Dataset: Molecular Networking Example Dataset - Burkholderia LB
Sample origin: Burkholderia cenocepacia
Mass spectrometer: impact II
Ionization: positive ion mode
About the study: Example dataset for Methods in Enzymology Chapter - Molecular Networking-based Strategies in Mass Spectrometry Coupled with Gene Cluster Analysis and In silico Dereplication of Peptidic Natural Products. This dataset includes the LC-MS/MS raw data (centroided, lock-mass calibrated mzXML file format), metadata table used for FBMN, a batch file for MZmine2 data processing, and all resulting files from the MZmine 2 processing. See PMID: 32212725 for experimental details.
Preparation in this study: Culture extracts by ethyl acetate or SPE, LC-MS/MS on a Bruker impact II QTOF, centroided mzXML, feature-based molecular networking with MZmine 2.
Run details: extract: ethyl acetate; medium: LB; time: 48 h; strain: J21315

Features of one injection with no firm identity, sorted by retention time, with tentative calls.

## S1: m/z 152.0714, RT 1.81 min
152.0707 102 precursor
110.0604 999 C6H8NO+ loss of C2H2O
92.0498 136 C6H6N+ loss of C2H4O2
What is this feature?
Likely formula C8H9NO2 ([M+H]+, ion C8H10NO2+). This scan alone may not settle the call. Estimated probability 0.88.
Ranked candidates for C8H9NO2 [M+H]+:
Acetaminophen, CC(=O)Nc1ccc(O)cc1 39%
2-Acetamidophenol, CC(=O)Nc1ccccc1O 16%
something else 45%

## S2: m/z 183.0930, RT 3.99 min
183.0925 999 precursor
168.0693 48
115.0551 177 C9H7+ loss of C3H4N2
Annotation?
[M+H]+ of C12H10N2, probably Harman, Cc1nccc2c1[nH]c1ccccc12. Estimated probability 0.74.
Ranked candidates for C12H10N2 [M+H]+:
Harman, Cc1nccc2c1[nH]c1ccccc12 74%
something else 26%

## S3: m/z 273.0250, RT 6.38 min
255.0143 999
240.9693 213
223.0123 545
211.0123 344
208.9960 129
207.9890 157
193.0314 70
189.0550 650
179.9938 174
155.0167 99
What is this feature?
Likely metal adduct ion. Estimated probability 0.64.

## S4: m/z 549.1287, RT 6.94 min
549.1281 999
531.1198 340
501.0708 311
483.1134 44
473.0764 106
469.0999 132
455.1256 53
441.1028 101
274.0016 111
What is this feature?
Precursor loses H2O to 531.1198. Formula candidates: C31H21N2O8+, score 0.22; C19H25N4O15+, score 0.10. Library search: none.

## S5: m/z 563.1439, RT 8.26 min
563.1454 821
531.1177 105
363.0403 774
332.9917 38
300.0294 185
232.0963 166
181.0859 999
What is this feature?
Precursor loses CH4O to 531.1177. Formula candidates: C19H31O19+, score 0.34. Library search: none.

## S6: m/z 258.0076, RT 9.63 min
258.0073 892 precursor
242.9838 142
210.0045 999 C9H8NOS2+ loss of CH4S
182.0087 42 C8H8NS2+ loss of C2H4OS
166.0320 34
132.1030 42
What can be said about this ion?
Tentative composition C10H12NOS3+. Estimated probability 0.54.
Ranked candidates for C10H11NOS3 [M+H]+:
CSc1cc(O)c(SC)c2sc(C)nc12 (in silico) 13%
something else 87%

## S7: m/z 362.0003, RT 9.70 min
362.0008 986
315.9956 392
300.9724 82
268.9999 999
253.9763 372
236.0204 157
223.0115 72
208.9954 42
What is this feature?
Likely metal adduct ion. Estimated probability 0.56.

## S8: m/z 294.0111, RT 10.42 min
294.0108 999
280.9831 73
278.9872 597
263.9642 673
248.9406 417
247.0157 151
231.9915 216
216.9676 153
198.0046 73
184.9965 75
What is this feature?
Likely inorganic or metal-containing ion. Estimated probability 0.80.

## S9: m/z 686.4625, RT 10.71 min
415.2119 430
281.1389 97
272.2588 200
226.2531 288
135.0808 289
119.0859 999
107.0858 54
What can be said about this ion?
Formula candidates: C40H64NO8+, score 0.16. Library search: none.

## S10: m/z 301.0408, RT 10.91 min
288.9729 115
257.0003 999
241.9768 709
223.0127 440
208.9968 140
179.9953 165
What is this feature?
Probably not a sample metabolite as such: iron adduct ion, FeC8H21O6S+. Estimated probability 0.65.

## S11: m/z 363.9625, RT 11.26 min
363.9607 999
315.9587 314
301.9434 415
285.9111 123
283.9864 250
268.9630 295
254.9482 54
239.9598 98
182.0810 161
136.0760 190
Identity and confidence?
Precursor loses CH4S to 315.9587. Formula candidates: C15H11BrNO3S+, score 0.10. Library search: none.

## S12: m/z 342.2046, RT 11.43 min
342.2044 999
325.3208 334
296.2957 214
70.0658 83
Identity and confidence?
Tentative composition C19H29NNaO3+.

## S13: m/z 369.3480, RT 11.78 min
369.3474 999 precursor
351.3371 971 C22H43N2O+ loss of H2O
322.3111 446 C21H40NO+ loss of CH5NO
140.1069 34
97.1018 58 C7H13+
88.0762 320 C4H10NO+
70.0654 442 C4H8N+
Identity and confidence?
Likely formula C22H44N2O2 ([M+H]+, ion C22H45N2O2+). Estimated probability 0.73.

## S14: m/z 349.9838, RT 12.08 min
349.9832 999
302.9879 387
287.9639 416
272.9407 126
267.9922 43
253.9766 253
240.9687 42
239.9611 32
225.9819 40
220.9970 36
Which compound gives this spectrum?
Likely inorganic or metal-containing ion. Estimated probability 0.80.

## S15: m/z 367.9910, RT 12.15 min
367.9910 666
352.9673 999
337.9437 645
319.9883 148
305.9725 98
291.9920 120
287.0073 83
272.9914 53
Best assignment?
Precursor loses CH4S to 319.9883. Formula candidates: C10H10NO12S+, score 0.13. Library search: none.

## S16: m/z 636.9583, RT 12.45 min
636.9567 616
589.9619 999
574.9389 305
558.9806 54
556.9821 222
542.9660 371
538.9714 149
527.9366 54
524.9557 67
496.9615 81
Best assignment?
Likely inorganic or metal-containing ion. Estimated probability 0.80.

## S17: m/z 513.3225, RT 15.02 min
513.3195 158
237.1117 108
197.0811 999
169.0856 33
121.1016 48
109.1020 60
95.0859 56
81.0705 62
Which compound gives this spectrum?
Fragments with one fitting formula: 109.1020 C8H13+, 81.0705 C6H9+. Formula candidates: C31H45O6+, score 0.13. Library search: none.

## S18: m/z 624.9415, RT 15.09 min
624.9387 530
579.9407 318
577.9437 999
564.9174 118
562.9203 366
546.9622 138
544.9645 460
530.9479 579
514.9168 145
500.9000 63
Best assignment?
Likely inorganic or metal-containing ion. Estimated probability 0.80.

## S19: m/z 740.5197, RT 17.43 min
740.5179 999 precursor
683.4614 57 C36H69NaO8P+ loss of C3H7N
585.4852 132
563.5023 289
239.2371 72 C16H31O+
178.0236 121 C3H10NNaO4P+
120.9661 427
109.1012 46 C8H13+
95.0853 57 C7H11+
81.0698 38 C6H9+
What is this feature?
Ion formula C39H76NNaO8P+; adduct and structure open. Estimated probability 0.98.

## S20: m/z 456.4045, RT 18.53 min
456.4046 412 precursor
283.2635 377 C18H35O2+
142.1230 999 C8H16NO+
118.0870 56 C5H12NO2+
74.0596 40 C3H8NO+
Which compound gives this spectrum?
Tentative composition C27H54NO4+. This scan alone may not settle the call. Estimated probability 0.71.

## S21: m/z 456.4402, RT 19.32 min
456.4400 365 precursor
438.4298 999 C28H56NO2+ loss of H2O
420.4188 88 C28H54NO+ loss of 2 H2O
396.4198 196 C26H54NO+ loss of C2H4O2
378.4092 354 C26H52N+ loss of C2H6O3
366.4099 73 C25H52N+ loss of C3H6O3
109.1012 105 C8H13+
95.0852 196 C7H11+
81.0698 123 C6H9+
70.0647 57 C4H8N+
Identity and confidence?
Likely the lipid Cer 28:0;O2 (C28H57NO3, [M+H]+). Estimated probability 0.83.

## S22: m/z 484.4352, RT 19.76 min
484.4362 427 precursor
311.2946 287 C20H39O2+
142.1228 999 C8H16NO+
74.0597 50 C3H8NO+
Which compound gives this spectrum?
Tentative composition C29H58NO4+. Estimated probability 0.82.

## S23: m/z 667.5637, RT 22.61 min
667.5594 495 precursor
665.5811 183
352.2849 132 C21H38NO3+
237.2220 53 C16H29O+
133.0972 100 C5H13N2O2+
115.0869 999 C5H11N2O+
70.0653 176 C4H8N+
What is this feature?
Tentative composition C39H75N2O6+. Estimated probability 0.67.
